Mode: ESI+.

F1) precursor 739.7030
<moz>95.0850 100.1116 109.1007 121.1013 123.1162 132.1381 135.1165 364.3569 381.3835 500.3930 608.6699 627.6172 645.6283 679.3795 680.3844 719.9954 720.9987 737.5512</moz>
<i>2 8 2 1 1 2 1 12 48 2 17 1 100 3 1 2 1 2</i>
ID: Tentative formulas, best first: C49H91N2O2+ (81% of fragment height). If C49H91N2O2+: fragment formulas: 645.6283 C42H81N2O2+, 608.6699 C41H86NO+, 381.3835 C24H49N2O+, 364.3569 C24H46NO+, 100.1116 C6H14N+. RT 1969 s.

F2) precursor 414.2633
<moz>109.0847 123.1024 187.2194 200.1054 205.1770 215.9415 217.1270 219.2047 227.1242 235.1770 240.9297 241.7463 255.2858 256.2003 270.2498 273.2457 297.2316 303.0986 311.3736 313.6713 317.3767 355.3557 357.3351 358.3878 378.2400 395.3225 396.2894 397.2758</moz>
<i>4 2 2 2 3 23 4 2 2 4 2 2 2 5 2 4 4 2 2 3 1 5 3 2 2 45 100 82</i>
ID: The ion is C25H36NO4+. A better scan would help confirm this. Much of the strong signal is not assigned to this ion. RT 1965 s.

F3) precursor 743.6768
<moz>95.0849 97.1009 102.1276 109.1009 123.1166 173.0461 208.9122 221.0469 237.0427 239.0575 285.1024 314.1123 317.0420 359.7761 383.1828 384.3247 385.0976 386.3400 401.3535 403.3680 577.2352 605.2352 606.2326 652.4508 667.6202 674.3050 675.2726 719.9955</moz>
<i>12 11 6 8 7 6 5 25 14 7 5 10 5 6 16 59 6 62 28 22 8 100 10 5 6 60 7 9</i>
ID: Small ions: 123.1166 C9H15+, 109.1009 C8H13+, 102.1276 C6H16N+, 97.1009 C7H13+, 95.0849 C7H11+. RT 1978 s.

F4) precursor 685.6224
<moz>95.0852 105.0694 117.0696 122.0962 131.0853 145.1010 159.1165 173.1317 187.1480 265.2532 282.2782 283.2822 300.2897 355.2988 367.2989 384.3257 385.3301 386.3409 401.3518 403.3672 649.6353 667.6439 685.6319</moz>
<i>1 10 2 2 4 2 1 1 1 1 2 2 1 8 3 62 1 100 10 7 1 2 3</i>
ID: Tentative composition C44H81N2O3+. Confidence 0.67. RT 1952 s.
Possible structures for C44H80N2O3 [M+H]+ (probability): CCCCCCCCCCCCCCCCCC(=O)NCc1cccc(CNC(=O)CCCCCCCCCCC(O)CCCCCC)c1: 0.15; CCCCCCCCCCCCCCCCCC(=O)NCc1ccc(CNC(=O)CCCCCCCCCCC(O)CCCCCC)cc1 (in silico): 0.04; something else: 0.81
Peak assignments: 105.0694 C8H9+; 355.2988 C25H39O+; 384.3257 C26H42NO+; 386.3409 C26H44NO+; 401.3518 C26H45N2O+; 403.3672 C26H47N2O+

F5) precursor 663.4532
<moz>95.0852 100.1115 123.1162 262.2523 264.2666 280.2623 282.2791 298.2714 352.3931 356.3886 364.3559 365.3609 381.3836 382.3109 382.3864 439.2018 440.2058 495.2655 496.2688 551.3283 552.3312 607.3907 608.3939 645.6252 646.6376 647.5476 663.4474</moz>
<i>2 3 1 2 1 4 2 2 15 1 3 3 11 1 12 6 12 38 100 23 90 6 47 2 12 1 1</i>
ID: The ion is C42H64O4P+. RT 1970 s.

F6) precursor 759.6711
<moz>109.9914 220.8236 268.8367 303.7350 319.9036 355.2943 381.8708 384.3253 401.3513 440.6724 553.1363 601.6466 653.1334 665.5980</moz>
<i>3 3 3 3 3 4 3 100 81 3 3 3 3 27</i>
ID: Tentative formulas, best first: C44H92N2O5P+ (64% of fragment height). RT 1975 s.

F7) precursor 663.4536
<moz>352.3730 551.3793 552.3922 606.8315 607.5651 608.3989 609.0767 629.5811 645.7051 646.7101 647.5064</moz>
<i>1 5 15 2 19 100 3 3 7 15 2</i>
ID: Likely Tris(2,4-di-tert-butylphenyl)phosphate, CC(C)(C)c1ccc(OP(=O)(Oc2ccc(C(C)(C)C)cc2C(C)(C)C)Oc2ccc(C(C)(C)C)cc2C(C)(C)C)c(C(C)(C)C)c1 (C42H63O4P, [M+H]+). A better scan would help confirm this. Confidence 0.77. RT 1979 s.
Possible structures for C42H63O4P [M+H]+ (probability): Tris(2,4-di-tert-butylphenyl)phosphate, CC(C)(C)c1ccc(OP(=O)(Oc2ccc(C(C)(C)C)cc2C(C)(C)C)Oc2ccc(C(C)(C)C)cc2C(C)(C)C)c(C(C)(C)C)c1: 0.77; something else: 0.23
Peak assignments: 608.3989 C38H57O4P+•

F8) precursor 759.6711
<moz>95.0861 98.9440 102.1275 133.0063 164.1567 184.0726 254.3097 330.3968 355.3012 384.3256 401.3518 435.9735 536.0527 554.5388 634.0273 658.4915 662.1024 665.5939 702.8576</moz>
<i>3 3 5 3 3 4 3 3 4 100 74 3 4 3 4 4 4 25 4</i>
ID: Small ions: 102.1275 C6H16N+. Tentative formulas, best first: C44H92N2O5P+ (59% of fragment height). RT 1983 s.

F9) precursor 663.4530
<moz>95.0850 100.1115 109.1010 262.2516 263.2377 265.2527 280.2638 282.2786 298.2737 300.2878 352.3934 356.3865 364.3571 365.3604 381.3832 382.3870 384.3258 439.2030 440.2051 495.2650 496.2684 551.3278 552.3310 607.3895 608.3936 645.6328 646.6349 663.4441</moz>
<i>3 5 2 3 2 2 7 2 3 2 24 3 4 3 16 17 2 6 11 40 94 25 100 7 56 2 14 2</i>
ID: The ion is C42H64O4P+. RT 1959 s.

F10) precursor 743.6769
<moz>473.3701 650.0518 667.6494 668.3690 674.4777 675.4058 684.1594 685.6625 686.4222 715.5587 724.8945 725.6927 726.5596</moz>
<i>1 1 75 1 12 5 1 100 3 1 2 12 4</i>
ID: Tentative composition C49H88N2NaO+. A better scan would help confirm this. Confidence 0.80. RT 1957 s.

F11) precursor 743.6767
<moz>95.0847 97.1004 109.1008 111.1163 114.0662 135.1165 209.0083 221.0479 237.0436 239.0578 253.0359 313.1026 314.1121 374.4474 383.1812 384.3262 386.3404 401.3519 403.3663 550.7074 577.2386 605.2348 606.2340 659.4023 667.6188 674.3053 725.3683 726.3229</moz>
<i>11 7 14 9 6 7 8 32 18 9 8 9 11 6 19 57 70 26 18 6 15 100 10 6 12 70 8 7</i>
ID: Small ions: 135.1165 C10H15+, 111.1163 C8H15+, 109.1008 C8H13+, 97.1004 C7H13+, 95.0847 C7H11+. RT 1967 s.

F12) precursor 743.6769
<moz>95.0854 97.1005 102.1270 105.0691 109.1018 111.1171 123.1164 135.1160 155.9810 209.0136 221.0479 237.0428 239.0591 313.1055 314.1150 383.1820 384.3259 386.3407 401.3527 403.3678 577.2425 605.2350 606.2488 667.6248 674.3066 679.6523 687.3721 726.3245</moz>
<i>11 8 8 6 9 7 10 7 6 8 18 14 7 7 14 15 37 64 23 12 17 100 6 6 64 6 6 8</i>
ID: Tentative composition C49H88N2NaO+. A better scan would help confirm this. RT 1956 s.

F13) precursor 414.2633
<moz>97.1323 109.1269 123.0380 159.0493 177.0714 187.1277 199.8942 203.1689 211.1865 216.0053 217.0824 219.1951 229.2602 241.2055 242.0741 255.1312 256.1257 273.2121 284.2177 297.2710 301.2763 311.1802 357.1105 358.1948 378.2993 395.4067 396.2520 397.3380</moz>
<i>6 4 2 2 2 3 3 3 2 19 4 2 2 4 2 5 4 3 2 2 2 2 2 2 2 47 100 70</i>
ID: Tentative composition C25H36NO4+. RT 1954 s.

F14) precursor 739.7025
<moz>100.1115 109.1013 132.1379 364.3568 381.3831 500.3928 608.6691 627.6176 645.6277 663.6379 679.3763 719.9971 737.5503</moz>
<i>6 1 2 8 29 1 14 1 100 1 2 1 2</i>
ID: Small ions: 100.1115 C6H14N+. Tentative formulas, best first: C49H91N2O2+ (82% of fragment height). RT 1980 s.

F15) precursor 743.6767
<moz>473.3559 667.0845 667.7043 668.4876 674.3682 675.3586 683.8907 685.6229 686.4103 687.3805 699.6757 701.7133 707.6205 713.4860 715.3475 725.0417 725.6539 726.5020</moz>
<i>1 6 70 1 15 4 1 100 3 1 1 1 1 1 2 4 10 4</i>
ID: Tentative formulas, best first: C44H92N2O4P+ (43% of fragment height). RT 1967 s.

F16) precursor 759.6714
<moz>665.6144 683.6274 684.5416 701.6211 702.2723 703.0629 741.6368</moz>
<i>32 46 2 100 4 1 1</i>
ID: Tentative formulas, best first: C44H92N2O5P+ (85% of fragment height). RT 1965 s.

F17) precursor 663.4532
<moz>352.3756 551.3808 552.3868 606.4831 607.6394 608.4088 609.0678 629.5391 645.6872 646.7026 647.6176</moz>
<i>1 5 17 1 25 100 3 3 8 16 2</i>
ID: The ion is C42H64O4P+. A better scan would help confirm this. RT 1970 s.

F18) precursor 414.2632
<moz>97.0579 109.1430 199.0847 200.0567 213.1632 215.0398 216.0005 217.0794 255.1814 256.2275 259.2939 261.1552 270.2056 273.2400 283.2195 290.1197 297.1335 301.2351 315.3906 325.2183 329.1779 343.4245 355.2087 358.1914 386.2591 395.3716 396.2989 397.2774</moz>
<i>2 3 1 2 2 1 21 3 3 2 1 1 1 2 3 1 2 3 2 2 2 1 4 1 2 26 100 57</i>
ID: The ion is C25H36NO4+. A better scan would help confirm this. Much of the strong signal is not assigned to this ion. RT 1976 s.

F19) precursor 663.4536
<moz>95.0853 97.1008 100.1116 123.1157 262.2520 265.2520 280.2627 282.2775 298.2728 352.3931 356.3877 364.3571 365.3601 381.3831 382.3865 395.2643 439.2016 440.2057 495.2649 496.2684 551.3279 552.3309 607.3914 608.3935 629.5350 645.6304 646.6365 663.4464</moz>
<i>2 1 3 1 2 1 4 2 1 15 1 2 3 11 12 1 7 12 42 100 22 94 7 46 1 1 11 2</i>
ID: The ion is C42H64O4P+. RT 1978 s.

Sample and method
Source given for the study: soil microbial community
Instrument: LTQ Orbitrap Velos Pro
Time: 10 min after wet-up
Material: arid grassland soil
Method: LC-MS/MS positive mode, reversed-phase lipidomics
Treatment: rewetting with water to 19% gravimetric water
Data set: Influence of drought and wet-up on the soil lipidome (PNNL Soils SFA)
Tags: soil lipidomics, drought, wet-up
